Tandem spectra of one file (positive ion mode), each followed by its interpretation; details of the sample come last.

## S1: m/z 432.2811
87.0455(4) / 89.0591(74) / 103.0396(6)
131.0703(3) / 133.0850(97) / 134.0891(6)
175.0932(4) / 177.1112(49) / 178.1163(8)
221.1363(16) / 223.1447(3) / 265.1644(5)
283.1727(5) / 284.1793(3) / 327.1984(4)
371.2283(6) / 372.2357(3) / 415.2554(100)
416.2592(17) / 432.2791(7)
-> Tentative composition C18H42NO10+. Another ion of the same compound would help confirm this. Retention time: 34 s.
Peak formulas, by exact mass: m/z 89.0591 C4H9O2+ | m/z 103.0396 C4H7O3+ | m/z 133.0850 C6H13O3+ | m/z 177.1112 C8H17O4+ | m/z 371.2283 C16H35O9+ | m/z 432.2791 C18H42NO10+ precursor

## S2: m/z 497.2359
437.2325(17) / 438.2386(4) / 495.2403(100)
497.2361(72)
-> Tentative composition C20H42KO11+. Another ion of the same compound would help confirm this. Retention time: 40 s.

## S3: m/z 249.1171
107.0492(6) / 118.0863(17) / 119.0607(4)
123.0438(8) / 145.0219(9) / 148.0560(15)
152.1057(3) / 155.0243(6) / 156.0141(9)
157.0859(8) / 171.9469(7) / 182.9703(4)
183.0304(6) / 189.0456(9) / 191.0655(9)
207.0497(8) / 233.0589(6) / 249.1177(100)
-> By mass alone: 157.0859 C8H13O3+. Retention time: 40 s.

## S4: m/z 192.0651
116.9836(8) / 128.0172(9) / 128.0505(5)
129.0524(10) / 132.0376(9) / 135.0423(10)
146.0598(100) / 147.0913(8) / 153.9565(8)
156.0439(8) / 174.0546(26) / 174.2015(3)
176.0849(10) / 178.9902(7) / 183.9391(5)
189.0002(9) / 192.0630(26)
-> Likely (2-oxo-2,3-dihydro-1H-indol-3-yl)acetic acid, O=C(O)CC1C(O)=Nc2ccccc21 (C10H9NO3, [M+H]+). Likely class: Indoles and derivatives. A better scan would help confirm this. Retention time: 42 s.
Peak formulas, by exact mass: m/z 146.0598 C9H8NO+ | m/z 156.0439 C10H6NO+ | m/z 174.0546 C10H8NO2+ | m/z 192.0630 C10H10NO3+ precursor
Possible structures for C10H9NO3 [M+H]+ (probability): 0.73 (2-oxo-2,3-dihydro-1H-indol-3-yl)acetic acid, O=C(O)CC1C(O)=Nc2ccccc21 | 0.03 4-hydroxy-1,2-dihydroquinoline-2-carboxylic acid, O=C(O)C1C=C(O)c2ccccc2N1 | 0.24 none of these

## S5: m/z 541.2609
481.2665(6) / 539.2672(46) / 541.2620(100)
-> Tentative composition C22H46KO12+. Another ion of the same compound would help confirm this. Retention time: 43 s.

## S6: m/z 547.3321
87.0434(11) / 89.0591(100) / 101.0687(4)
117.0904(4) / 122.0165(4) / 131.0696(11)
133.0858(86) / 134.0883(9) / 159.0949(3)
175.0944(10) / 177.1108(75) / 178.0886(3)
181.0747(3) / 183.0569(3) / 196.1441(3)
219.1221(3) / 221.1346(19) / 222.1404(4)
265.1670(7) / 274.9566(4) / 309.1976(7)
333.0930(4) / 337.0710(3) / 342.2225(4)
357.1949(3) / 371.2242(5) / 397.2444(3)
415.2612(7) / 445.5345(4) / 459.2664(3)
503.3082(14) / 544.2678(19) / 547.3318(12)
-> Tentatively dodecaethylene glycol, OCCOCCOCCOCCOCCOCCOCCOCCOCCOCCOCCOCCO (C24H50O13, [M+H]+). Likely class: Organooxygen compounds. Retention time: 43 s.
Peak formulas, by exact mass: m/z 87.0434 C4H7O2+ | m/z 89.0591 C4H9O2+ | m/z 131.0696 C6H11O3+ | m/z 133.0858 C6H13O3+ | m/z 177.1108 C8H17O4+ | m/z 547.3318 C24H51O13+ precursor
Possible structures for C24H50O13 [M+H]+ (probability): 0.68 dodecaethylene glycol, OCCOCCOCCOCCOCCOCCOCCOCCOCCOCCOCCOCCO | 0.32 none of these

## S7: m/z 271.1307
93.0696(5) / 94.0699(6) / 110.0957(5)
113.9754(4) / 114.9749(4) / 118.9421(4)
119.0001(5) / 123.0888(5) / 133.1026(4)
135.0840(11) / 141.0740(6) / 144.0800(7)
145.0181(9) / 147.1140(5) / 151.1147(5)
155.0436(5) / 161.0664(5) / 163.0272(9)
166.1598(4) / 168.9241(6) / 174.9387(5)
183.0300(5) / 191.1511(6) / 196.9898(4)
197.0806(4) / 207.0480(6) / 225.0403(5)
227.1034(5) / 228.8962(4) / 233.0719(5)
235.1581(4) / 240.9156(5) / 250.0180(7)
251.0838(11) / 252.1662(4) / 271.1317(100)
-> By mass alone: 110.0957 C7H12N+, 93.0696 C7H9+. Retention time: 43 s.

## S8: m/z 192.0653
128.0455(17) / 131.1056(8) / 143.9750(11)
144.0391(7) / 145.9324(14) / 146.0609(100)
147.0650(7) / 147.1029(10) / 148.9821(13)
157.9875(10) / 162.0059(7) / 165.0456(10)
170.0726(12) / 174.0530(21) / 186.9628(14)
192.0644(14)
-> Tentative composition C10H10NO3+. A better scan would help confirm this. Retention time: 43 s.

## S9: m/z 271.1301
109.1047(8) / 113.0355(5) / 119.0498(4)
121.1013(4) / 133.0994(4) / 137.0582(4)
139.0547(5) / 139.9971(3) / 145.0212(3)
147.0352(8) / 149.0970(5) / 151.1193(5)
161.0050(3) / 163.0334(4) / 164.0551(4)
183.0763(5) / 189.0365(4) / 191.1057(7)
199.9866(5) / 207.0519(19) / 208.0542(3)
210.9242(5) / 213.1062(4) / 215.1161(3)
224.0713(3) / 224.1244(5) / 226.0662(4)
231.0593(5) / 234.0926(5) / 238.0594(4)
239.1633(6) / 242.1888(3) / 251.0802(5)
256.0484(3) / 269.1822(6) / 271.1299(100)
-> Tentative composition C15H20NaO3+. Retention time: 44 s.

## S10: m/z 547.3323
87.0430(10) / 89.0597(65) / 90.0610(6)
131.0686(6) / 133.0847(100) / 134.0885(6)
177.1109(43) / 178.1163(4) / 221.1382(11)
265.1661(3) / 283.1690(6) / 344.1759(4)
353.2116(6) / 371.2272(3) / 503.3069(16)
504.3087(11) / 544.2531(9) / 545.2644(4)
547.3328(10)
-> Likely dodecaethylene glycol, OCCOCCOCCOCCOCCOCCOCCOCCOCCOCCOCCOCCO (C24H50O13, [M+H]+). A better scan would help confirm this. Retention time: 45 s.
Peak formulas, by exact mass: m/z 87.0430 C4H7O2+ | m/z 89.0597 C4H9O2+ from *CCOCCO | m/z 133.0847 C6H13O3+ from *CCOCCOCCO | m/z 177.1109 C8H17O4+ from *CCOCCOCCOCCO | m/z 221.1382 C10H21O5+ from *CCOCCOCCOCCOCCO | m/z 283.1690 C19H23O2+ | m/z 503.3069 C22H47O12+ | m/z 547.3328 C24H51O13+ precursor
Possible structures for C24H50O13 [M+H]+ (probability): 0.76 dodecaethylene glycol, OCCOCCOCCOCCOCCOCCOCCOCCOCCOCCOCCOCCO | 0.06 OCCOCCOCCOCCOCCOCCCCOCCOCCOCCOCCOCCOO | 0.18 none of these

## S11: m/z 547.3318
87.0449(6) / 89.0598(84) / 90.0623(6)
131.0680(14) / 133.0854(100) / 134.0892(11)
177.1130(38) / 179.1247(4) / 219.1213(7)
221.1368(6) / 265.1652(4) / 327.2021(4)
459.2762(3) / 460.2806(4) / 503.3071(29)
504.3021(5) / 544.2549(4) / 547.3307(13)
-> Tentatively dodecaethylene glycol, OCCOCCOCCOCCOCCOCCOCCOCCOCCOCCOCCOCCO (C24H50O13, [M+H]+). Retention time: 47 s.
Peak formulas, by exact mass: m/z 89.0598 C4H9O2+ | m/z 133.0854 C6H13O3+ | m/z 219.1213 C10H19O5+ | m/z 221.1368 C10H21O5+ | m/z 503.3071 C22H47O12+ | m/z 547.3307 C24H51O13+ precursor
Possible structures for C24H50O13 [M+H]+ (probability): 0.69 dodecaethylene glycol, OCCOCCOCCOCCOCCOCCOCCOCCOCCOCCOCCOCCO | 0.31 none of these

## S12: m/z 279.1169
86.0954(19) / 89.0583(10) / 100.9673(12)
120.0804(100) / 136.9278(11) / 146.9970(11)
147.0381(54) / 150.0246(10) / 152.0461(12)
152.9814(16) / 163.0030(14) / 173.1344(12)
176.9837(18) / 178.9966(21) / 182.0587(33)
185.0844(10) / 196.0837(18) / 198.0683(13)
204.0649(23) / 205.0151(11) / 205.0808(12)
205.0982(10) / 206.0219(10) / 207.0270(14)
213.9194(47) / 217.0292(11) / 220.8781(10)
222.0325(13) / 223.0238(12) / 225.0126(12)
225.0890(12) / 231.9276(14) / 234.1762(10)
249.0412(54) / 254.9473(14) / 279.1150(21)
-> By mass alone: 120.0804 C8H10N+, 86.0954 C5H12N+. Commonly read as 120.0804 (phenylalanine immonium), 86.0954 (leucine or isoleucine immonium), though other structures fit. Retention time: 47 s.

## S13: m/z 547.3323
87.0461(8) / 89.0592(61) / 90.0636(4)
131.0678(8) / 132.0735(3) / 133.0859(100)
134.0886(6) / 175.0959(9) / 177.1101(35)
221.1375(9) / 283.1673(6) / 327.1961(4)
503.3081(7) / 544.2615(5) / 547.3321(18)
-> Likely dodecaethylene glycol, OCCOCCOCCOCCOCCOCCOCCOCCOCCOCCOCCOCCO (C24H50O13, [M+H]+). A better scan would help confirm this. Retention time: 47 s.
Peak formulas, by exact mass: m/z 89.0592 C4H9O2+ from *CCOCCO | m/z 133.0859 C6H13O3+ from *CCOCCOCCO | m/z 175.0959 C8H15O4+ | m/z 221.1375 C10H21O5+ from *CCOCCOCCOCCOCCO | m/z 283.1673 C19H23O2+ | m/z 547.3321 C24H51O13+ precursor
Possible structures for C24H50O13 [M+H]+ (probability): 0.77 dodecaethylene glycol, OCCOCCOCCOCCOCCOCCOCCOCCOCCOCCOCCOCCO | 0.04 OCCOCCOCCOCCOCCOCCCCOCCOCCOCCOCCOCCOO | 0.19 none of these

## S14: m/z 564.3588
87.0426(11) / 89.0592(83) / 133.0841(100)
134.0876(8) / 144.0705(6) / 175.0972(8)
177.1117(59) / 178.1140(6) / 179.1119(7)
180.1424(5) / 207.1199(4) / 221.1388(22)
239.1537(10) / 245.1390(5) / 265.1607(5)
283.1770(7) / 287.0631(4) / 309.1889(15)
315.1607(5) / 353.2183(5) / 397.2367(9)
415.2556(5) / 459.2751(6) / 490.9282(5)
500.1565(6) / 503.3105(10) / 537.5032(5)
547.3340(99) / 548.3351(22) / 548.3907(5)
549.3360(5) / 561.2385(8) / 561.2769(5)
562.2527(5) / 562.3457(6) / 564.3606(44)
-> The ion is C24H54NO13+. A better scan would help confirm this. Retention time: 47 s.

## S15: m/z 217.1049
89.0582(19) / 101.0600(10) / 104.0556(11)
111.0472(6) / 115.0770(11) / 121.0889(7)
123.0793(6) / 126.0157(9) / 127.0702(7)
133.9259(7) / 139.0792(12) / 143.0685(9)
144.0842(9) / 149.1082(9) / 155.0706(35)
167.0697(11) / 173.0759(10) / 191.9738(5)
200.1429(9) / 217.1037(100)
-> No annotation. Retention time: 48 s.

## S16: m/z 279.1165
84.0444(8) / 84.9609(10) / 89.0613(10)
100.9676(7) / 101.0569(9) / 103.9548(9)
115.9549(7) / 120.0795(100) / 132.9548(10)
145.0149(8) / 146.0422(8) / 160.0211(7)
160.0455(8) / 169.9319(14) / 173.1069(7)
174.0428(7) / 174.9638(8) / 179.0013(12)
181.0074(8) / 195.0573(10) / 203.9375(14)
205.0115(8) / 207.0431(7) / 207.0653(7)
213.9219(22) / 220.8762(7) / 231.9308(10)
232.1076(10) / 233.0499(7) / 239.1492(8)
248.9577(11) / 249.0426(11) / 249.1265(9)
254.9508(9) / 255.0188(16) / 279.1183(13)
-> By mass alone: 173.1069 C11H13N2+, 84.0444 C4H6NO+. Retention time: 48 s.

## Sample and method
Organism: Homo sapiens
Acquired on: maXis
Preparation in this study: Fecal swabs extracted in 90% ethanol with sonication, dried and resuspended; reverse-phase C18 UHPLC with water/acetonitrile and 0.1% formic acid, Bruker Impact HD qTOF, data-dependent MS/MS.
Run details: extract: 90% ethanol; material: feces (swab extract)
Study: AMG 500 09202016
Keywords: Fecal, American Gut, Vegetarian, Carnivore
